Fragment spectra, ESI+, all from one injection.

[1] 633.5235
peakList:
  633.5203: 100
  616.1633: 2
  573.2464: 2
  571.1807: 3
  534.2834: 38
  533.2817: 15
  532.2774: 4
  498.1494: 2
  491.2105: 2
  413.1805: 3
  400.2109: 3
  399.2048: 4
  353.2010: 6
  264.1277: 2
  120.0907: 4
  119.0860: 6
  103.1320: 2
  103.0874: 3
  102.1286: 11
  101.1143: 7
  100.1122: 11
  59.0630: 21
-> Low-mass fragments fit 119.0860 C9H11+, 103.0874 C4H11N2O+, 102.1286 C6H16N+, 100.1122 C6H14N+. RT 171 s.

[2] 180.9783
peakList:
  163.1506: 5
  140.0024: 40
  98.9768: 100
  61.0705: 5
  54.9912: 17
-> Likely inorganic or metal-containing ion. Confidence 0.80. RT 171 s.

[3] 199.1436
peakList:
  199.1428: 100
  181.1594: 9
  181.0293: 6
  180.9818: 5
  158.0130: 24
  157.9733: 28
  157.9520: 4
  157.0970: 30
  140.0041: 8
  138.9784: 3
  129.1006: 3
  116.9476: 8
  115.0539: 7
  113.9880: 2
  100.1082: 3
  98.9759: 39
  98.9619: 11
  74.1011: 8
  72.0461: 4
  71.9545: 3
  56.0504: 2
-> Neutral losses: C3H6 to 157.0970. RT 171 s.

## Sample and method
Organism or sample type: Homo sapiens
Study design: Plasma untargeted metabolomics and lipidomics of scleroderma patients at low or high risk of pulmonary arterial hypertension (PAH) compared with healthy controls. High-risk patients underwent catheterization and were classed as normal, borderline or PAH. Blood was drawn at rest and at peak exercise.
This injection: treatment: peak exercise; clinical group: scleroderma, high risk, borderline pulmonary pressures; material: plasma; method: reversed-phase LC-MS, positive mode, QTOF
Title: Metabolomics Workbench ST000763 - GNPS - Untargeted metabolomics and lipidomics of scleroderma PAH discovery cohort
